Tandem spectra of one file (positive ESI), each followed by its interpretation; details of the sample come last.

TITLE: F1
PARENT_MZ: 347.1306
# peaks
347.135,2% precursor
220.060,3%
211.119,14% C9H15N4O2+
174.112,18%
156.101,12% C8H14NO2+
137.023,14% C7H5O3+
133.104,2%
132.101,36% C6H14NO2+
129.109,7%
128.106,100% C7H14NO+
128.081,9% C5H10N3O+
112.086,3%
96.066,2%
95.059,14% C5H7N2+
Result: Ion C16H19N4O5+, likely [M+H]+ of C16H18N4O5; structure open. Class: Carboxylic acids and derivatives. This scan alone may not settle the call. Estimated probability 0.76. Eluted at 3.9 min.
Candidates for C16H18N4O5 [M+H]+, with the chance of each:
CC1OC(c2cccc(O)c2O)=NC1C(=O)N(O)CCc1c[nH]cn1: 0.22
OPV, CC1ON(CCc2cnc[nH]2)C(=O)C1NC(=O)c1cccc(O)c1O: 0.16
none of these: 0.62

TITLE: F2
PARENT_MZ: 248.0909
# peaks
206.030,12%
158.029,11%
154.073,12%
146.059,15% C9H8NO+
145.077,10%
143.047,23% C10H7O+
140.107,33%
133.065,14% C9H9O+
132.068,9%
130.084,8%
120.081,14% C8H10N+
117.069,21% C9H9+
116.070,12% C5H10NO2+
116.056,11%
115.089,8%
115.053,100% C9H7+
114.034,9%
112.020,20%
111.067,10%
110.060,10% C6H8NO+
105.068,10% C8H9+
104.050,12% C7H6N+
103.053,15% C8H7+
100.110,13%
100.038,11% C4H6NO2+
98.060,34% C5H8NO+
97.027,8% C5H5O2+
95.059,12%
Result: Best ion formula, uncertain: C13H14NO4+. Estimated probability 0.58. Eluted at 1.9 min.

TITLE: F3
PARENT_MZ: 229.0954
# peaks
212.117,6%
211.090,14%
210.079,3%
183.091,4% C12H11N2+ loss of CH2O2
169.079,48%
163.087,6% C9H11N2O+ loss of C4H2O
155.061,2%
150.079,4%
136.095,3%
135.092,7%
122.080,9%
121.075,100% C7H9N2+
109.075,3%
108.066,3%
107.059,3%
100.112,2%
97.967,2%
Result: Best ion formula, uncertain: C13H13N2O2+. Estimated probability 0.63. Eluted at 1.6 min.

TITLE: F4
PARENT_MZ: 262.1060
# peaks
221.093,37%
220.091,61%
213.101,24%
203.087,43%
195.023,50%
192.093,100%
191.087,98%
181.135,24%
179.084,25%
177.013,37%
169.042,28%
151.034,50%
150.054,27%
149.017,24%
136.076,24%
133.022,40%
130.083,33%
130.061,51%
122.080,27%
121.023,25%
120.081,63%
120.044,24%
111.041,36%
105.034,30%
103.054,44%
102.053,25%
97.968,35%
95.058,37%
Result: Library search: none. No formula scored well. By mass alone: 122.080 C4H12NO3+, 102.053 C4H8NO2+. Eluted at 3.7 min.

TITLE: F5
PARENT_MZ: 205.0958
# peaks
203.085,26%
202.078,28%
190.077,21%
189.071,17%
160.087,18%
155.061,32% C10H7N2+ loss of CH6O2
150.091,44% C9H12NO+ loss of C2HNO
146.060,57% C9H8NO+ loss of C2H5NO
144.080,48% C10H10N+ loss of CH3NO2
143.061,46% C9H7N2+ loss of C2H6O2
142.065,25% C10H8N+ loss of CH5NO2
133.064,40% C9H9O+ loss of C2H4N2O
132.079,50% C9H10N+ loss of C2H3NO2
131.050,21% C9H7O+ loss of C2H6N2O
130.063,15% C9H8N+ loss of C2H5NO2
129.069,35% C10H9+ loss of CH4N2O2
128.062,17%
123.090,16% C7H11N2+ loss of C4H2O2
121.075,21% C7H9N2+ loss of C4H4O2
120.079,21% C8H10N+ loss of C3H3NO2
118.064,100% C8H8N+ loss of C3H5NO2
117.057,34%
116.057,15%
115.053,24% C9H7+ loss of C2H6N2O2
107.060,23% C6H7N2+ loss of C5H6O2
107.047,23% C7H7O+ loss of C4H6N2O
105.068,21% C8H9+
103.053,32% C8H7+
Result: [M+H]+ of C11H12N2O2; probably Tryptophan, NC(Cc1c[nH]c2ccccc12)C(=O)O or a near isomer. Estimated probability 0.80. Eluted at 1.8 min.
Candidates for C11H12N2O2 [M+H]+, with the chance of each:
Tryptophan, NC(Cc1c[nH]c2ccccc12)C(=O)O: 0.44
none of these: 0.56

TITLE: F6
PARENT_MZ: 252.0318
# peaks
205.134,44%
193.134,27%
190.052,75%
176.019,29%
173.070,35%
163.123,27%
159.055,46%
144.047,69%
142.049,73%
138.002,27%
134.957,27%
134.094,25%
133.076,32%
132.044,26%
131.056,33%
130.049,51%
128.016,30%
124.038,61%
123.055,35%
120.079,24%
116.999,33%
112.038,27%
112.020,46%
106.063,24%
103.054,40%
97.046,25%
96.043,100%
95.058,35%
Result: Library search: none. No formula scored well. Eluted at 3.8 min.

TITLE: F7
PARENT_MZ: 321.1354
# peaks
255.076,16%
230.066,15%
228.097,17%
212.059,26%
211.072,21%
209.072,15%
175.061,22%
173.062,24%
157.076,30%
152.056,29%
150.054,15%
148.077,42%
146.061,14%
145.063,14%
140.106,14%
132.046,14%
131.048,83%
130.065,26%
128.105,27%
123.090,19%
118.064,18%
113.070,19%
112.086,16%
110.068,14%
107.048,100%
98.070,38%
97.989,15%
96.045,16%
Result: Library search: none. Tentative formulas, best first: C15H21N4O2S+ (score 0.15, explains 93%). Eluted at 4.0 min.

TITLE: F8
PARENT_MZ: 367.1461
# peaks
349.140,16% C17H21N2O6+ loss of H2O
332.113,29% C17H18NO6+ loss of H2O + NH3
331.128,7% C17H19N2O5+ loss of 2 H2O
303.135,9% C16H19N2O4+ loss of CH2O2 + H2O
276.124,18% C15H18NO4+ loss of C2H5NO3
271.108,6% C15H15N2O3+ loss of C2H8O4
258.112,15% C15H16NO3+
236.033,20%
230.100,8%
230.081,7% C13H12NO3+
229.097,40% C13H13N2O2+
218.065,14% C8H12NO6+
202.083,7% C12H12NO2+
189.075,11%
188.071,100% C11H10NO2+
184.076,6% C12H10NO+
183.092,14% C12H11N2+
175.033,9% C5H7N2O5+
172.061,12%
170.060,14% C11H8NO+
168.081,11% C12H10N+
156.080,35% C11H10N+
147.063,10%
146.059,84% C9H8NO+
144.080,49% C10H10N+
132.080,26% C9H10N+
130.064,40% C9H8N+ indolylmethyl (quinolinium)
118.065,20% C8H8N+
Result: [M+H]+ of C17H22N2O7, probably 1-beta-D-Glucopyranosyl-L-tryptophan, NC(Cc1cn(C2OC(CO)C(O)C(O)C2O)c2ccccc12)C(=O)O. Class: Nucleoside and nucleotide analogues. Estimated probability 0.71. Eluted at 1.7 min.
Candidates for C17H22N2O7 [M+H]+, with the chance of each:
1-beta-D-Glucopyranosyl-L-tryptophan, NC(Cc1cn(C2OC(CO)C(O)C(O)C2O)c2ccccc12)C(=O)O: 0.71
Tryptophan 2-C-mannoside, NC(Cc1c(C2OC(CO)C(O)C(O)C2O)[nH]c2ccccc12)C(=O)O: 0.09
none of these: 0.20

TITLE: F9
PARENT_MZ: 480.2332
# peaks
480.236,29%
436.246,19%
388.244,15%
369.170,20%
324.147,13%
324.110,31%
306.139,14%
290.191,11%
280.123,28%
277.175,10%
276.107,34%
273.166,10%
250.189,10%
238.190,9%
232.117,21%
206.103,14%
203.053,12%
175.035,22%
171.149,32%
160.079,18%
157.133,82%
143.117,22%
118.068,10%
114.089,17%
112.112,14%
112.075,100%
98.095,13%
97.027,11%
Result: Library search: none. No formula scored well. Precursor loses CO2 to 436.246. By mass alone: 112.112 C7H14N+, 98.095 C6H12N+. Eluted at 2.0 min.

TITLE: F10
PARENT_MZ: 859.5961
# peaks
632.173,2%
631.168,5%
540.115,2%
480.128,8%
479.201,2%
479.123,39%
442.300,9%
441.297,26%
395.066,3%
356.105,4%
328.083,3%
327.079,16%
236.031,2%
204.057,2%
176.037,11%
175.034,100% C8H8NaO3+
Result: Composition C52H84NaO8+; not identified further. This scan alone may not settle the call. Estimated probability 0.92. Eluted at 1.6 min.
Candidates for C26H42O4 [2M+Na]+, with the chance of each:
Diisononyl phthalate, CC(C)CCCCCCOC(=O)c1ccccc1C(=O)OCCCCCCC(C)C: 0.29
Dinonyl phthalate, CCCCCCCCCOC(=O)c1ccccc1C(=O)OCCCCCCCCC: 0.05
bis(2-ethylheptyl) benzene-1,2-dicarboxylate, CCCCCC(CC)COC(=O)c1ccccc1C(=O)OCC(CC)CCCCC: 0.04
bis(2,6-dimethylheptyl) benzene-1,2-dicarboxylate, CC(C)CCCC(C)COC(=O)c1ccccc1C(=O)OCC(C)CCCC(C)C: 0.04
Di(2,6-dimethyl-4-heptyl) phthalate, CC(C)CC(CC(C)C)OC(=O)c1ccccc1C(=O)OC(CC(C)C)CC(C)C: 0.03
none of these: 0.55

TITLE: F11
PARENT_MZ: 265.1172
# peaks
261.132,9%
221.091,8%
203.084,7% C8H15N2O2S+ loss of C2H6O2
192.092,8%
191.085,6% C7H15N2O2S+ loss of C3H6O2
190.069,5%
152.015,21% C7H6NOS+
146.061,9% C9H8NO+
140.999,20% C6H5O2S+
138.995,5% C5H3N2OS+
134.026,5% C4H8NO2S+
132.082,6% C6H14NS+
130.085,21% C6H12NO2+
130.066,7%
128.070,18% C6H10NO2+
123.984,11%
120.078,6% C8H10N+
120.045,7%
118.064,5% C8H8N+
117.055,7% C5H9O3+
116.070,21% C5H10NO2+
111.984,7% C4H2NOS+
110.059,11% C6H8NO+
103.021,25% C4H7OS+
102.053,5% C4H8NO2+
98.058,36% C5H8NO+
97.967,100% C3NOS+
95.049,6% C6H7O+
Result: Best ion formula, uncertain: C10H21N2O4S+. This scan alone may not settle the call. Estimated probability 0.59. Eluted at 1.7 min.

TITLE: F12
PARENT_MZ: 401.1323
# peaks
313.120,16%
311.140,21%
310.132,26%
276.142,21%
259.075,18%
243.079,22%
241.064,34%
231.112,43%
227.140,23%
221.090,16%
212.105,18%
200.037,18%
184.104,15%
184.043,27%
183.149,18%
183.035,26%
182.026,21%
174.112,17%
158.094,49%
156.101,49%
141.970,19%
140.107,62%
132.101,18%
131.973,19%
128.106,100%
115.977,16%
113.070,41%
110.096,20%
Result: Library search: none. No formula scored well. Eluted at 3.9 min.

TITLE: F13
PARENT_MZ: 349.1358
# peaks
267.136,19%
245.936,11%
229.097,10% C13H13N2O2+
221.129,12% C12H17N2O2+
220.054,9%
219.084,10% C9H15O6+
218.082,10%
214.050,8% C12H8NO3+
196.043,9%
194.098,7%
188.069,8% C11H10NO2+
176.983,9%
176.037,21%
175.034,100% C5H7N2O5+
174.073,14%
168.063,7% C8H10NO3+
159.045,39% C10H7O2+
158.060,7% C10H8NO+
156.066,11% C7H10NO3+
154.051,8%
146.059,12% C9H8NO+
143.117,9% C7H15N2O+
132.102,8% C6H14NO2+
130.063,8% C9H8N+
108.043,22% C6H6NO+
102.928,13%
97.027,11% C5H5O2+
95.059,25% C5H7N2+
Result: Tentatively 1-beta-D-Glucopyranosyl-L-tryptophan, NC(Cc1cn(C2OC(CO)C(O)C(O)C2O)c2ccccc12)C(=O)O or a related isomer (C17H22N2O7, [M+H-H2O]+). This ion alone may not settle the call. Estimated probability 0.52. Eluted at 1.7 min.

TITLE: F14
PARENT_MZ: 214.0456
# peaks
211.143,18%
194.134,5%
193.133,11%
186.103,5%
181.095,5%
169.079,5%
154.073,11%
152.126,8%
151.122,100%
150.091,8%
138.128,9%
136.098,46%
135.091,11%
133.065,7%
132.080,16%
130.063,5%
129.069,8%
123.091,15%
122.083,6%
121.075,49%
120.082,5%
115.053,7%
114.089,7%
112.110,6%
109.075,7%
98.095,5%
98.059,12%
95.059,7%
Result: Best ion formula, uncertain: C10H9NNaO3+. This ion alone may not settle the call. Some main peaks are unassigned, so the spectrum may be mixed. Eluted at 1.8 min.

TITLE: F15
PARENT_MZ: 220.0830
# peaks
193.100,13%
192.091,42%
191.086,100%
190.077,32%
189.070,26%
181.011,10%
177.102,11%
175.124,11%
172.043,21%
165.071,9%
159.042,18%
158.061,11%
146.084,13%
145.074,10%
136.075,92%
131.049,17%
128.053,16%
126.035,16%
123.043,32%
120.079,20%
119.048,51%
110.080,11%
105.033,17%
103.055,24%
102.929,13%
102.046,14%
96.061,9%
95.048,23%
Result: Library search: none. No formula scored well. Precursor loses C2H2O3 to 146.084. Eluted at 1.8 min.

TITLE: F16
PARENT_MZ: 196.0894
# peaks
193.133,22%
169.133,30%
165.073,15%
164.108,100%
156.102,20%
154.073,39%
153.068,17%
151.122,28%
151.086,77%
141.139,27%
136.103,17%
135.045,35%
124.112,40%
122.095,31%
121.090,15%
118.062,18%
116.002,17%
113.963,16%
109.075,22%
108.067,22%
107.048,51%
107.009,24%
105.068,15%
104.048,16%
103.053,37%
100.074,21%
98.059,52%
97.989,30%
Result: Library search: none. No formula scored well. Eluted at 3.8 min.

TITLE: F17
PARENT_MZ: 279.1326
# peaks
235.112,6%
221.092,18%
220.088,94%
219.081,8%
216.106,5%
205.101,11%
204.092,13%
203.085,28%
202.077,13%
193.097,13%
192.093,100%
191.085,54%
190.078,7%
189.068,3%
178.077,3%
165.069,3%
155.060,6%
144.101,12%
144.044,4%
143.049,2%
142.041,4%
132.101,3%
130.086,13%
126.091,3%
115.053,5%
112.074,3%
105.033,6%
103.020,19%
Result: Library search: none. Tentative formulas, best first: C11H23N2O4S+ (score 0.28, explains 97%). Eluted at 3.6 min.

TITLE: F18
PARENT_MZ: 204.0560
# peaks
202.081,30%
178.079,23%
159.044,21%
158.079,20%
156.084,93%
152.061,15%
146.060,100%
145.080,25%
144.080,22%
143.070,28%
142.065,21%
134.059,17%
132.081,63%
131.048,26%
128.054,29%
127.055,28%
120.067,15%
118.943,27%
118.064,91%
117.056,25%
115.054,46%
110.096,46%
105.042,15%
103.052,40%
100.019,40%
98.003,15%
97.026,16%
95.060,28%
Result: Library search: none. No formula scored well. Eluted at 1.7 min.

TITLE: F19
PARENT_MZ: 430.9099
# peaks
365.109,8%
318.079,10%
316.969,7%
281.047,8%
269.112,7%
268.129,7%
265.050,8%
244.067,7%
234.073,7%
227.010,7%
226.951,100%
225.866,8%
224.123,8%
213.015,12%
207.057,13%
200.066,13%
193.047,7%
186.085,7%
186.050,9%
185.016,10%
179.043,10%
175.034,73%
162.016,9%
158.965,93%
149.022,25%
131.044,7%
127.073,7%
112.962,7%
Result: Reads as inorganic or metal-containing ion. This scan alone may not settle the call. Estimated probability 0.66. Eluted at 1.5 min.

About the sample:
Species: Photorhabdus or Xenorhabdus
MS platform: impact
Preparation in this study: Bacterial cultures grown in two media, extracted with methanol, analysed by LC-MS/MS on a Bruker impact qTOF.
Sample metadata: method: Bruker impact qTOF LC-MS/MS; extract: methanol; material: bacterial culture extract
Data set: PhotoXeno Thai screen
Repository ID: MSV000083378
